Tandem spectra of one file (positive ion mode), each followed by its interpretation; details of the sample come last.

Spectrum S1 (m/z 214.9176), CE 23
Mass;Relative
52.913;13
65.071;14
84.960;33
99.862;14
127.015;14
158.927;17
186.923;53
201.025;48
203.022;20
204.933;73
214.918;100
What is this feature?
Likely inorganic or metal-containing ion. (p = 0.80). Retention time: 2.6 min.

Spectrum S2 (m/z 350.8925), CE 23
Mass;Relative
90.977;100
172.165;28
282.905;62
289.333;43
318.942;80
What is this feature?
Likely inorganic or metal-containing ion. (p = 0.65). Retention time: 2.6 min.

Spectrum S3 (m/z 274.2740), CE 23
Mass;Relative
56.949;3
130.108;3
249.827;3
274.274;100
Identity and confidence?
Best ion formula, uncertain: C16H36NO2+. The spectrum may be mixed. Retention time: 2.6 min.

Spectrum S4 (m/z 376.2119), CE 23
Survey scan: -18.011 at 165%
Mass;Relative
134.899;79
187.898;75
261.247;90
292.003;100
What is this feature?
Best ion formula, uncertain: C21H30NO5+. This ion alone may not settle the call. Much of the strong signal is not assigned to this ion. Retention time: 2.6 min.

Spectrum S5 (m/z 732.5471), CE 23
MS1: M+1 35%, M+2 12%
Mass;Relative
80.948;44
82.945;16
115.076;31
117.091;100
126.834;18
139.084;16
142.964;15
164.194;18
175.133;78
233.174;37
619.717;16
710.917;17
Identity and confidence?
[M+NH4]+ of C36H74O13, probably PPG (12), CC(O)COC(C)COC(C)COC(C)COC(C)COC(C)COC(C)COC(C)COC(C)COC(C)COC(C)COC(C)CO. This scan alone may not settle the call. (p = 0.79). Retention time: 2.6 min.
Peak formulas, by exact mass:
- 233.174 C12H25O4+
- 175.133 C9H19O3+
- 117.091 C6H13O2+
- 115.076 C6H11O2+
Chance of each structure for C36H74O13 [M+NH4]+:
- PPG (12), CC(O)COC(C)COC(C)COC(C)COC(C)COC(C)COC(C)COC(C)COC(C)COC(C)COC(C)COC(C)CO: 79%
- other: 21%

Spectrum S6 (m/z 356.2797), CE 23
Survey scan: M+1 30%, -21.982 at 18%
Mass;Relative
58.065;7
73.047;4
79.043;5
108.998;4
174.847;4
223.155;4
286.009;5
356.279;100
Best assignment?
Likely siloxane background ion. This scan alone may not settle the call. (p = 0.93). Retention time: 2.6 min.

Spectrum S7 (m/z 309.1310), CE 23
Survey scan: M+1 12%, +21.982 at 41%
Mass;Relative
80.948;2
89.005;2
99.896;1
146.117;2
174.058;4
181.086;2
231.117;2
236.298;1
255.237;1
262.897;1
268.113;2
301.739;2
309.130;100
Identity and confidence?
Best ion formula, uncertain: C14H22NaO6+. This ion alone may not settle the call. Retention time: 2.6 min.

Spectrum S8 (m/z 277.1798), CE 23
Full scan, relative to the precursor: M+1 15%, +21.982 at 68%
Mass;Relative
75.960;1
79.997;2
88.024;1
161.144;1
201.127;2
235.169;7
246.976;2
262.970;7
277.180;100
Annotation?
Ion formula C17H25O3+; adduct and structure open. This scan alone may not settle the call. Retention time: 2.7 min.

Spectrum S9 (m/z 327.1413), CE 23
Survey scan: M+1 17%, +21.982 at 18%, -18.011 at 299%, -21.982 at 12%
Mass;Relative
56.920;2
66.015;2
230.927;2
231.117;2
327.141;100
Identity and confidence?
Best ion formula, uncertain: C14H24NaO7+. This scan alone may not settle the call. Retention time: 2.7 min.

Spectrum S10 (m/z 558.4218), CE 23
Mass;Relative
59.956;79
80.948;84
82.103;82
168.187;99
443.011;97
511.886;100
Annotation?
Ion formula C27H60NO10+; adduct and structure open. This scan alone may not settle the call. Much of the strong signal is not assigned to this ion. Retention time: 2.7 min.

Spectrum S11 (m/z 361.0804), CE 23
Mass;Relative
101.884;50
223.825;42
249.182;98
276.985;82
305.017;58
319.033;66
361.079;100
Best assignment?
Likely metal adduct ion. This scan alone may not settle the call. (p = 0.74). Retention time: 2.7 min.

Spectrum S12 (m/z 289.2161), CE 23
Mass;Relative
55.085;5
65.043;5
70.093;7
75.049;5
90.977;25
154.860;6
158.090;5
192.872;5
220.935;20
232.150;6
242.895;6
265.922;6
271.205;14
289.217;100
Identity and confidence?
Ion formula C19H29O2+; adduct and structure open. This scan alone may not settle the call. The spectrum may be mixed. Retention time: 2.7 min.

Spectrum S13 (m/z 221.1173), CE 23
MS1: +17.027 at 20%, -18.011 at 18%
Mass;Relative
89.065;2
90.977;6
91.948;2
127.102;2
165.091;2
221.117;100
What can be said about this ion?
Best ion formula, uncertain: C13H17O3+. This scan alone may not settle the call. Retention time: 2.7 min.

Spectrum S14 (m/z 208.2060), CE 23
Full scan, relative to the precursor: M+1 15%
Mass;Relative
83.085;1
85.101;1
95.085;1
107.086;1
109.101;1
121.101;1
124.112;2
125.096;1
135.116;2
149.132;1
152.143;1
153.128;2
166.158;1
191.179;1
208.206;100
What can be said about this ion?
Likely formula C14H25N ([M+H]+, ion C14H26N+). (p = 0.87). Retention time: 2.7 min.
Peak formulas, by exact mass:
- 208.206 precursor
- 191.179 C14H23+ (NH3 lost)
- 166.158 C11H20N+ (C3H6 lost)
- 152.143 C10H18N+ (C4H8 lost)
- 149.132 C11H17+ (C3H9N lost)
- 135.116 C10H15+ (C4H11N lost)
- 124.112 C8H14N+ (C6H12 lost)
- 121.101 C9H13+ (C5H13N lost)
- 109.101 C8H13+ (C6H13N lost)
- 107.086 C8H11+
- 95.085 C7H11+
- 85.101 C6H13+
- 83.085 C6H11+
Chance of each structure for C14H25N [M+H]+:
- tetradec-7-enenitrile, CCCCCCC=CCCCCCC#N: 10%
- other: 90%

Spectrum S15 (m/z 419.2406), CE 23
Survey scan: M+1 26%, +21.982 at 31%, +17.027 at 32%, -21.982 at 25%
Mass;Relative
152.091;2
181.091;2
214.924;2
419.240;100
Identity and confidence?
Best ion formula, uncertain: C22H36NaO6+. This ion alone may not settle the call. Retention time: 2.7 min.

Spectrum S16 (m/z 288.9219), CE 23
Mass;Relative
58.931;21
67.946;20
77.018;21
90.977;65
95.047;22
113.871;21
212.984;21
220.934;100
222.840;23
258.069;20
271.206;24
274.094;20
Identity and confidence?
Likely inorganic or metal-containing ion. (p = 0.65). Retention time: 2.7 min.

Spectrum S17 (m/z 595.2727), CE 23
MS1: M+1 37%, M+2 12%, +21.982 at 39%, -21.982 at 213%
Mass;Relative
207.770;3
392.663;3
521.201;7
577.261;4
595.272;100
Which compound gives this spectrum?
Best ion formula, uncertain: C28H44NaO12+. Retention time: 2.7 min.

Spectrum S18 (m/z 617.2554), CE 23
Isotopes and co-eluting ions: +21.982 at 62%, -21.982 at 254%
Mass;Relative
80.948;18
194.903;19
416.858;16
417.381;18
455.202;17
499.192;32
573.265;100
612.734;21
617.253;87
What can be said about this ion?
Mass differences fit CO2 to 573.265, C6H10O5 to 455.202. Retention time: 2.7 min.

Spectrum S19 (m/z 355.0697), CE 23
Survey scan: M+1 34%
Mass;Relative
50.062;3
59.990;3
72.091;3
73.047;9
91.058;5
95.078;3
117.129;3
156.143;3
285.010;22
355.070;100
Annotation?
Likely siloxane background ion. (p = 0.95). Retention time: 2.7 min.

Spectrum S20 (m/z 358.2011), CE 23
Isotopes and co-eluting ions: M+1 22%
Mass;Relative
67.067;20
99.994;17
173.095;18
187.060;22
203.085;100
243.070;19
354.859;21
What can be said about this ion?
Best ion formula, uncertain: C21H28NO4+. This scan alone may not settle the call. Much of the strong signal is not assigned to this ion. Retention time: 2.7 min.

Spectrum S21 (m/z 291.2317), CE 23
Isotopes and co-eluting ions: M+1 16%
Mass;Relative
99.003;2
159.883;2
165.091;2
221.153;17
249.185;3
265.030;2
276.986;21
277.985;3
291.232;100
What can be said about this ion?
Best ion formula, uncertain: C19H31O2+. This scan alone may not settle the call. Retention time: 2.7 min.

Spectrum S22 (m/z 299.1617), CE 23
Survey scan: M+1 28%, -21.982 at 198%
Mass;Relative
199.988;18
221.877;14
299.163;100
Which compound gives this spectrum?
Best ion formula, uncertain: C17H24NaO3+. This ion alone may not settle the call. Retention time: 2.7 min.

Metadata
Sample origin: Homo sapiens
Mass spectrometer: Thermo Orbitrap Exploris 240
Sample: treatment: HCMV infection (TB40/E-GFP); material: cultured fibroblast cells; time: 72 hours post infection; strain: HFF-hTERT fibroblasts; chromatography: Reversed phase; Phenomenex Kinetex C18 (100 x 2.1mm,2.6um); sample source: Primary human fibroblast cells (HFF)
Data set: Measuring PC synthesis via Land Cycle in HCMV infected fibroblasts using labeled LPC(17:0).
